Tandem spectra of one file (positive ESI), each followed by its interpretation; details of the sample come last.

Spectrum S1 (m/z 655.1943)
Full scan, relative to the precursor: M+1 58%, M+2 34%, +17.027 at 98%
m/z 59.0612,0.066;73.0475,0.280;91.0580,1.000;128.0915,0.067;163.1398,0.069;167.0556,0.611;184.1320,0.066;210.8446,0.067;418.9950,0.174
Likely siloxane background ion. Estimated probability 0.95. It comes off at 2.5 min.

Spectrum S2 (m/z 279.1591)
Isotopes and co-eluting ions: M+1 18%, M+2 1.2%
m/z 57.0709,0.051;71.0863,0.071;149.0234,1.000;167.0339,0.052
[M+H]+ of C16H22O4; best candidate, uncertain: MEHP, CCCCC(CC)COC(=O)c1ccccc1C(=O)O. Class: Benzene and substituted derivatives. Estimated probability 0.55. It comes off at 2.5 min.
Fragment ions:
  167.0339 C8H7O4+
  149.0234 C8H5O3+
  71.0863 C5H11+
  57.0709 C4H9+
Possible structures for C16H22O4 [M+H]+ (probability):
  MEHP, CCCCC(CC)COC(=O)c1ccccc1C(=O)O (0.55)
  Dibutyl phthalate, CCCCOC(=O)c1ccccc1C(=O)OCCCC (0.08)
  Octyl hydrogen phthalate, CCCCCCCCOC(=O)c1ccccc1C(=O)O (0.06)
  Diisobutyl phthalate, CC(C)COC(=O)c1ccccc1C(=O)OCC(C)C (0.04)
  none of these (0.27)

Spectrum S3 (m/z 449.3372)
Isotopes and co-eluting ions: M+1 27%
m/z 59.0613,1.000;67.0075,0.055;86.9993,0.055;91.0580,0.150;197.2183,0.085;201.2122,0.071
Ion formula probably C26H45N2O4+. A better scan would help confirm this. Estimated probability 0.74. It comes off at 2.5 min.
Fragment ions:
  59.0613 C2H7N2+

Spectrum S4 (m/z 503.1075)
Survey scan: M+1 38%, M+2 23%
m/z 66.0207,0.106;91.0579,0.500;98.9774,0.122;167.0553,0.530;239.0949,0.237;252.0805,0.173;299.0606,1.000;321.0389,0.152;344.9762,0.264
Likely siloxane background ion. Estimated probability 0.95. It comes off at 2.5 min.

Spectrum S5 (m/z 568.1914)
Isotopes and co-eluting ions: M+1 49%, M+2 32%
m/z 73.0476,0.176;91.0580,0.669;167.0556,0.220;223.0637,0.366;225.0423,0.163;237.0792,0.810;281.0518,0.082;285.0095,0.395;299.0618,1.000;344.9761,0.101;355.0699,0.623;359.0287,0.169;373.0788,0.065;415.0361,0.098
Likely siloxane background ion. Estimated probability 0.95. It comes off at 2.5 min.

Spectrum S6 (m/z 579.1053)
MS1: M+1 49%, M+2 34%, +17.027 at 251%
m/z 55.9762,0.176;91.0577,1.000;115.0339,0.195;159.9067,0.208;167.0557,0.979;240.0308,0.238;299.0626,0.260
Likely siloxane background ion. Estimated probability 0.95. It comes off at 2.5 min.

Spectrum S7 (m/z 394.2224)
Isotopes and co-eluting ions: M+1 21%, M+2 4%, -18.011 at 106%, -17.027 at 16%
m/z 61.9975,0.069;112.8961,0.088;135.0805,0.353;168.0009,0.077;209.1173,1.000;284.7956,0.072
[M+NH4]+ of C21H28O6, probably Bisphenol A bis(2,3-dihydroxypropyl) ether, CC(C)(c1ccc(OCC(O)CO)cc1)c1ccc(OCC(O)CO)cc1. Class: Benzene and substituted derivatives. Estimated probability 0.88. It comes off at 2.6 min.
Fragment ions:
  209.1173 C12H17O3+ from *C(C)(C)c1ccc(OCC(O)CO)cc1
  135.0805 C9H11O+
Possible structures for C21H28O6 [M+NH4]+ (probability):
  Bisphenol A bis(2,3-dihydroxypropyl) ether, CC(C)(c1ccc(OCC(O)CO)cc1)c1ccc(OCC(O)CO)cc1 (0.88)
  none of these (0.12)

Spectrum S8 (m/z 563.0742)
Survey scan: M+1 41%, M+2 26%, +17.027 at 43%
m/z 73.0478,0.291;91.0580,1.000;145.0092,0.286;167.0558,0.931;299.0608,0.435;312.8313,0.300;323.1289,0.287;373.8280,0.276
Likely siloxane background ion. Estimated probability 0.95. It comes off at 2.6 min.

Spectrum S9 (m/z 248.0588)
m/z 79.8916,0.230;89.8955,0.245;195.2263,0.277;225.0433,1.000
Likely siloxane background ion. A better scan would help confirm this. Estimated probability 0.93. It comes off at 2.6 min.

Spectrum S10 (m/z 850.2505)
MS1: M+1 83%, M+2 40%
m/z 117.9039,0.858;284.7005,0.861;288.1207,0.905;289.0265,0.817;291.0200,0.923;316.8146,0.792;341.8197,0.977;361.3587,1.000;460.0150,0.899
Likely siloxane background ion. A better scan would help confirm this. Estimated probability 0.93. It comes off at 2.6 min.

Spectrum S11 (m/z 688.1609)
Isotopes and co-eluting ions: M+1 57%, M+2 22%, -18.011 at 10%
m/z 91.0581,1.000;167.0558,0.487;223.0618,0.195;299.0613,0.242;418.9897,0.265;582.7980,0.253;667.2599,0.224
Likely siloxane background ion. A better scan would help confirm this. Estimated probability 0.93. It comes off at 2.6 min.

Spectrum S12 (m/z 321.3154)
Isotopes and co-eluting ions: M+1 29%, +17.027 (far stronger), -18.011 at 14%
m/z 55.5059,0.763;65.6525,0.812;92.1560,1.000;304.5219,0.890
Ion formula probably C22H41O+. A better scan would help confirm this. Much of the strong signal is not assigned to this ion. It comes off at 2.7 min.

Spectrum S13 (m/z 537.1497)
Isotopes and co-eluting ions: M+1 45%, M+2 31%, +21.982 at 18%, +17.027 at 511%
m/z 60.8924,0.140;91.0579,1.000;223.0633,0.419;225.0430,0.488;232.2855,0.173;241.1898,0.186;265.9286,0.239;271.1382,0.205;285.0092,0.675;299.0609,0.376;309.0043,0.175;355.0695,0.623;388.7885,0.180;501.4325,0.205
Likely siloxane background ion. Estimated probability 0.95. It comes off at 2.7 min.

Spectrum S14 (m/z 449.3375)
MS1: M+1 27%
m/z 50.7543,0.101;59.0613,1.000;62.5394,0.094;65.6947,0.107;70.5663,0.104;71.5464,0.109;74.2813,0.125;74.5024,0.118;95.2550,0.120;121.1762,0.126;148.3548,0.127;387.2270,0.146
Ion formula probably C26H45N2O4+. A better scan would help confirm this. Much of the strong signal is not assigned to this ion. It comes off at 2.7 min.

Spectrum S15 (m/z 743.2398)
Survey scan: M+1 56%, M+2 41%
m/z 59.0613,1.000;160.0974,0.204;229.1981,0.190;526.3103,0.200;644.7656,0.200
Ion formula probably C33H43O19+. A better scan would help confirm this. Much of the strong signal is not assigned to this ion. It comes off at 2.7 min.

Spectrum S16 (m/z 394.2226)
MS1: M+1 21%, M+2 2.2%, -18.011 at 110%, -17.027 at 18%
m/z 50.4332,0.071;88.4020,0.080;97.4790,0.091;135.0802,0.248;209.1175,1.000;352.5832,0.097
C21H28O6, seen as [M+NH4]+; assigned to Bisphenol A bis(2,3-dihydroxypropyl) ether, CC(C)(c1ccc(OCC(O)CO)cc1)c1ccc(OCC(O)CO)cc1. Class: Benzene and substituted derivatives. Estimated probability 0.97. It comes off at 2.7 min.
Fragment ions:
  209.1175 C12H17O3+ from *C(C)(C)c1ccc(OCC(O)CO)cc1
  135.0802 C9H11O+
Possible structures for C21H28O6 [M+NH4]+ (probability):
  Bisphenol A bis(2,3-dihydroxypropyl) ether, CC(C)(c1ccc(OCC(O)CO)cc1)c1ccc(OCC(O)CO)cc1 (0.97)
  none of these (0.03)

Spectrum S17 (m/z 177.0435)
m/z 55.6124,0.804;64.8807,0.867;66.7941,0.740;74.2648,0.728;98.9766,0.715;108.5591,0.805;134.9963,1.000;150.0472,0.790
Reads as calcium adduct ion (CaC5H13O4+). A better scan would help confirm this. Estimated probability 0.94. The spectrum may be mixed. It comes off at 2.7 min.

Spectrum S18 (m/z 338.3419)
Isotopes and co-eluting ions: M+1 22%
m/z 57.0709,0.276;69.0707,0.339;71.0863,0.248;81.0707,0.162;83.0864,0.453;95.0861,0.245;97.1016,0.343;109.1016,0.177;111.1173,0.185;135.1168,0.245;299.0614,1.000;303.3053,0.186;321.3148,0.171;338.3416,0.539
The ion is C22H44NO+. Class: Fatty Acyls. Estimated probability 1.00. It comes off at 2.7 min.
Fragment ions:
  338.3416 C22H44NO+ precursor
  321.3148 C22H41O+ (NH3 lost)
  303.3053 C22H39+ (H2O + NH3 lost)
  135.1168 C10H15+
  111.1173 C8H15+
  109.1016 C8H13+
  97.1016 C7H13+
  95.0861 C7H11+
  83.0864 C6H11+
  81.0707 C6H9+
  71.0863 C5H11+
  69.0707 C5H9+
  57.0709 C4H9+

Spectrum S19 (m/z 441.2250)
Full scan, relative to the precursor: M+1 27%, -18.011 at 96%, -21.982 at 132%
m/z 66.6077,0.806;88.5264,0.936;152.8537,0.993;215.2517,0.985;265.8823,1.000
Ion formula probably C24H34NaO6+. Another ion of the same compound would help confirm this. Much of the strong signal is not assigned to this ion. It comes off at 2.8 min.

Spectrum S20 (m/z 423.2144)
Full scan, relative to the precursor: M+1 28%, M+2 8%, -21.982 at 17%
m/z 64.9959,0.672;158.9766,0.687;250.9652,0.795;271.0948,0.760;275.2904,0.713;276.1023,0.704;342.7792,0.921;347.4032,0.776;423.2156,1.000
The ion is C24H32NaO5+. Another ion of the same compound would help confirm this. Much of the strong signal is not assigned to this ion. It comes off at 2.8 min.

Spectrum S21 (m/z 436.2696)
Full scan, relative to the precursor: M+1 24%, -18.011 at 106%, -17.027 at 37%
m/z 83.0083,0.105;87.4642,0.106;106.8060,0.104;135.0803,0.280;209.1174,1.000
Ion formula probably C24H38NO6+. Estimated probability 0.67. It comes off at 2.8 min.
Fragment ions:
  209.1174 C12H17O3+
  135.0803 C9H11O+

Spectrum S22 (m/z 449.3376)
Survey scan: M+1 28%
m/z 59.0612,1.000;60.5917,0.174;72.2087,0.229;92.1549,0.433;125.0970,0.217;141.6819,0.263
Ion formula probably C26H45N2O4+. A better scan would help confirm this. Estimated probability 0.84. It comes off at 2.8 min.
Fragment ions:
  125.0970 C8H13O+
  59.0612 C2H7N2+

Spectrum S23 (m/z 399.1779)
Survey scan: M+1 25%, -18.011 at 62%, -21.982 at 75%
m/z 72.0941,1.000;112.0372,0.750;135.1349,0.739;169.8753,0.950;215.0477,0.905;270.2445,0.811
The ion is C21H28NaO6+. Another ion of the same compound would help confirm this. It comes off at 2.8 min.

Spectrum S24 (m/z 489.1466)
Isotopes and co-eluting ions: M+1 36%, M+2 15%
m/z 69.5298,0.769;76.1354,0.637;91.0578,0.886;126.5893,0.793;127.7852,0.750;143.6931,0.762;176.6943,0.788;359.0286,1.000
Likely siloxane background ion. Estimated probability 0.95. It comes off at 2.9 min.

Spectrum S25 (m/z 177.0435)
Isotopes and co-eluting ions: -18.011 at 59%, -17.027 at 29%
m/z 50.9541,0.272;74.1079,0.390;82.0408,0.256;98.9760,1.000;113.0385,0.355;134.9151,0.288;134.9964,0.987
Reads as calcium adduct ion (CaC5H13O4+). A better scan would help confirm this. Estimated probability 0.94. It comes off at 2.9 min.

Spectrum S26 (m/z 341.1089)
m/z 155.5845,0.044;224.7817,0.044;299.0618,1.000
Likely siloxane background ion. A better scan would help confirm this. Estimated probability 0.93. It comes off at 2.9 min.

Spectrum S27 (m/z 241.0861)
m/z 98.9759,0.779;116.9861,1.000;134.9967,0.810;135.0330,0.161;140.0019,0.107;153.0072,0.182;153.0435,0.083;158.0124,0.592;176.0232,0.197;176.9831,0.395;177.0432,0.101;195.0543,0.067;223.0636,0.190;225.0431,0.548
Reads as calcium adduct ion (CaC9H17N2O3+). Estimated probability 0.76. The spectrum may be mixed. It comes off at 2.9 min.

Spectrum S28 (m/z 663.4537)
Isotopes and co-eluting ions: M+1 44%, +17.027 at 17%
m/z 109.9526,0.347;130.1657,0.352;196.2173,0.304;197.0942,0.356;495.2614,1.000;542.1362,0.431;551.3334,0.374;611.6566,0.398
Ion formula probably C42H64O4P+. It comes off at 2.9 min.

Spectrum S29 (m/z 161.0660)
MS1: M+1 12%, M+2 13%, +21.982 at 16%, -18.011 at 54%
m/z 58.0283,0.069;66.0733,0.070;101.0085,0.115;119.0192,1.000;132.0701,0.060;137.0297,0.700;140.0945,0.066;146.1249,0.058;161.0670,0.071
Reads as magnesium adduct ion (MgC5H13O4+). Estimated probability 0.81. It comes off at 2.9 min.

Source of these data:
Sample origin: Homo sapiens
MS platform: Thermo Scientific Q Exactive Orbitrap
Material: cerebrospinal fluid
Clinical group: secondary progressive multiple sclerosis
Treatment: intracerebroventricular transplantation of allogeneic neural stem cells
Method: lipidomics positive mode
Time: run-in end (before transplantation)
Sample: time group: REND
Data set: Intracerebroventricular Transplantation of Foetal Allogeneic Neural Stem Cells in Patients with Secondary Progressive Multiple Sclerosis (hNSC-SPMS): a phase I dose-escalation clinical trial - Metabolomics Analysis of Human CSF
